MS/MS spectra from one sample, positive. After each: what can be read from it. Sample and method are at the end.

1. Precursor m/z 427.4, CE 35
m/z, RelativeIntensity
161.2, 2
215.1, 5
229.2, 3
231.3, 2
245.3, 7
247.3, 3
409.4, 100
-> Tentative composition C30H51O+. It comes off at 2865 s.

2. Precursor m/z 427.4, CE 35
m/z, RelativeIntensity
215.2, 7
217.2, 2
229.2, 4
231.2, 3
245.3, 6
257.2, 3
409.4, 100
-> Tentative composition C30H51O+. This scan alone may not settle the call. It comes off at 2867 s.

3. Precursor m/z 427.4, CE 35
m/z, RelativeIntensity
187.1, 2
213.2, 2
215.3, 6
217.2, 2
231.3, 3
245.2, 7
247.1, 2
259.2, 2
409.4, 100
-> Tentative composition C30H51O+. This scan alone may not settle the call. It comes off at 2858 s.

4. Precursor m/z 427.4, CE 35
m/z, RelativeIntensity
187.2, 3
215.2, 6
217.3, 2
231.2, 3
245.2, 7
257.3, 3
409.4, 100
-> Tentative composition C30H51O+. This scan alone may not settle the call. It comes off at 2870 s.

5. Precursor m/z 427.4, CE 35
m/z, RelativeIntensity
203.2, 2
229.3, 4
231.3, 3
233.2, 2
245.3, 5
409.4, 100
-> Tentative composition C30H51O+. This scan alone may not settle the call. It comes off at 2864 s.

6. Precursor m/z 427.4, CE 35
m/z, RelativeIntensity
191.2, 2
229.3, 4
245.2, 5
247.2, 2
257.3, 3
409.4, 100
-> Tentative composition C30H51O+. It comes off at 2862 s.

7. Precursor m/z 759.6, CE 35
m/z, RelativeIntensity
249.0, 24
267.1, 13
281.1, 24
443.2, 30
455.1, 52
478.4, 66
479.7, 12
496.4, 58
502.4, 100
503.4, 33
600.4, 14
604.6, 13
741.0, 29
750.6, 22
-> Tentative composition C42H81NO8P+. What was isolated is the M+1 isotope of that ion. It comes off at 2737 s.

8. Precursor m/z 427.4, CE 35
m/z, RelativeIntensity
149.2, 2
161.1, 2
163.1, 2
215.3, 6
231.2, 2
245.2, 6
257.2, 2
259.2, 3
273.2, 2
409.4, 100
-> Tentative composition C30H51O+. This scan alone may not settle the call. It comes off at 2856 s.

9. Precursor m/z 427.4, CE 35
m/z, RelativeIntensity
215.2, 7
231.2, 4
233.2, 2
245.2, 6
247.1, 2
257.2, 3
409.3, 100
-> Tentative composition C30H51O+. This scan alone may not settle the call. It comes off at 2860 s.

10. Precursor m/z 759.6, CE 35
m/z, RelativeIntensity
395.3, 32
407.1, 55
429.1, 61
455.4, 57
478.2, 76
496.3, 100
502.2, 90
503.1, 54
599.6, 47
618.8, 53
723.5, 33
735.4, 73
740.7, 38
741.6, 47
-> Tentative composition C42H81NO8P+. What was isolated is the M+1 isotope of that ion. It comes off at 2736 s.

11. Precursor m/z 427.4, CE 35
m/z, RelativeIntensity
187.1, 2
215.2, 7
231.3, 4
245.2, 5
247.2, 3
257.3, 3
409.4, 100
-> Tentative composition C30H51O+. It comes off at 2833 s.

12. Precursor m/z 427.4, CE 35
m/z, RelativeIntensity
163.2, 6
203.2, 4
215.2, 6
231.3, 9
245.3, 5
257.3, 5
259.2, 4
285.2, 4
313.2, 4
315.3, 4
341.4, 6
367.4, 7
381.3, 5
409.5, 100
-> Tentative composition C30H51O+. This scan alone may not settle the call. It comes off at 2825 s.

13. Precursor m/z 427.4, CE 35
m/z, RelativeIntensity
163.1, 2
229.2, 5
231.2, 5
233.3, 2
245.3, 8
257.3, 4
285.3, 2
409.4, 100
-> Tentative composition C30H51O+. This scan alone may not settle the call. It comes off at 2869 s.

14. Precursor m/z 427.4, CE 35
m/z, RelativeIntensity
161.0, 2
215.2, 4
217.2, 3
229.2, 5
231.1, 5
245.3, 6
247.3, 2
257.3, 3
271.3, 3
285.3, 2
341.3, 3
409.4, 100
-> Tentative composition C30H51O+. It comes off at 2846 s.

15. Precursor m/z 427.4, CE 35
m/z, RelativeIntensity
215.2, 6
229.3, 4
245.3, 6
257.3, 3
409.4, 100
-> Tentative composition C30H51O+. This scan alone may not settle the call. It comes off at 2854 s.

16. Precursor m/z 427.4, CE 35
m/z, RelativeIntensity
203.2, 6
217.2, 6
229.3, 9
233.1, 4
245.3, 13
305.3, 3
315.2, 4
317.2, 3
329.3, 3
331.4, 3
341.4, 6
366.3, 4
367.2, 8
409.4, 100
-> Tentative composition C30H51O+. This scan alone may not settle the call. It comes off at 2819 s.

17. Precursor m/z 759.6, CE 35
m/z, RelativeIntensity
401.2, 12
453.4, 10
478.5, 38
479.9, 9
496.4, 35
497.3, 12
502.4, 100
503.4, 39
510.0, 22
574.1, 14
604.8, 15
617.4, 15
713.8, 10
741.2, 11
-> Tentative composition C42H81NO8P+. What was isolated is the M+1 isotope of that ion. It comes off at 2725 s.

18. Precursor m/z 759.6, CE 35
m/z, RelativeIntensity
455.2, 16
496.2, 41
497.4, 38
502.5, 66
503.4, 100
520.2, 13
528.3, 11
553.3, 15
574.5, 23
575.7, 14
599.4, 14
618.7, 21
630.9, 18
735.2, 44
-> Tentative composition C42H81NO8P+. What was isolated is the M+1 isotope of that ion. It comes off at 2727 s.

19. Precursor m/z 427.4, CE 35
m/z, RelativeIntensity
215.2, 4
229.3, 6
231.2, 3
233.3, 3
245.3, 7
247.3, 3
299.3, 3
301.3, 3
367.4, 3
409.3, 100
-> Tentative composition C30H51O+. This scan alone may not settle the call. It comes off at 2823 s.

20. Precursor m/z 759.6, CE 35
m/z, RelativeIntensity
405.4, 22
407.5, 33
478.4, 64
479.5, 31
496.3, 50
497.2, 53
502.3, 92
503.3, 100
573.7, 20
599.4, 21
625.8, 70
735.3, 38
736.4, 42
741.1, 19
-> Tentative composition C42H81NO8P+. What was isolated is the M+1 isotope of that ion. It comes off at 2732 s.

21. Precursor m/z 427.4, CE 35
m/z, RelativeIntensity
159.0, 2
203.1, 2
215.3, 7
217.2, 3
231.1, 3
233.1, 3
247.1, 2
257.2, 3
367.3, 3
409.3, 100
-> Tentative composition C30H51O+. This scan alone may not settle the call. It comes off at 2821 s.

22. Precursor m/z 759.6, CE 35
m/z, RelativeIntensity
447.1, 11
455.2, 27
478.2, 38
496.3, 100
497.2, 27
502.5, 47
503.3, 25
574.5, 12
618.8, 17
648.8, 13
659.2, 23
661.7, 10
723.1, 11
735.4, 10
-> Tentative composition C42H81NO8P+. What was isolated is the M+1 isotope of that ion. It comes off at 2731 s.

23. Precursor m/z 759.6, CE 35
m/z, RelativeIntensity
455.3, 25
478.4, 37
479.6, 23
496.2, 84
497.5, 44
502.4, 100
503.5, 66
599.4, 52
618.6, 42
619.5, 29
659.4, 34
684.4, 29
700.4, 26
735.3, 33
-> Tentative composition C42H81NO8P+. What was isolated is the M+1 isotope of that ion. It comes off at 2729 s.

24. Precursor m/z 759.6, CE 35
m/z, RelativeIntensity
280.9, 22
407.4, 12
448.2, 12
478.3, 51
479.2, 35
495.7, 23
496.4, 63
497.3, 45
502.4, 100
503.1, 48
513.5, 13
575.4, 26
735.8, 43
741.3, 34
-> Tentative composition C42H81NO8P+. What was isolated is the M+1 isotope of that ion. It comes off at 2734 s.

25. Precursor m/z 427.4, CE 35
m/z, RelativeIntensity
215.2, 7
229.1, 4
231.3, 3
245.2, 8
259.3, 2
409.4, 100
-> Tentative composition C30H51O+. This scan alone may not settle the call. It comes off at 2826 s.

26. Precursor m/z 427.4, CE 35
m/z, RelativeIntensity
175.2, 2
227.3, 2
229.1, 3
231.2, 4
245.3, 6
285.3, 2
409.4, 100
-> Tentative composition C30H51O+. This scan alone may not settle the call. It comes off at 2828 s.

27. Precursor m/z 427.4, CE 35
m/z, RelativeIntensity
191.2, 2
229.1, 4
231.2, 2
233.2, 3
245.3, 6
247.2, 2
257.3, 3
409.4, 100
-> Tentative composition C30H51O+. This scan alone may not settle the call. It comes off at 2830 s.

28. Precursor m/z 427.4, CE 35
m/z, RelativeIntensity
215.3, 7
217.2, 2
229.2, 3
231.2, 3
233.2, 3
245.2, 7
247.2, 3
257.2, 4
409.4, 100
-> Tentative composition C30H51O+. This scan alone may not settle the call. It comes off at 2831 s.

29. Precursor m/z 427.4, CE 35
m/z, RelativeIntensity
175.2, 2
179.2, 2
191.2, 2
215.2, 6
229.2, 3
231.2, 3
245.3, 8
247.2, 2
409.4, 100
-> Tentative composition C30H51O+. This scan alone may not settle the call. It comes off at 2859 s.

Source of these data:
The study covers: Solanum lycopersicum, Solanum peruvianum, Solanum pennellii, Solanum galapagense
Mass spectrometer: LTQ-FT (Thermo Fisher Scientific)
This injection: cultivar: LA3858; tissue: fruit; organism: Solanum peruvianum
Project: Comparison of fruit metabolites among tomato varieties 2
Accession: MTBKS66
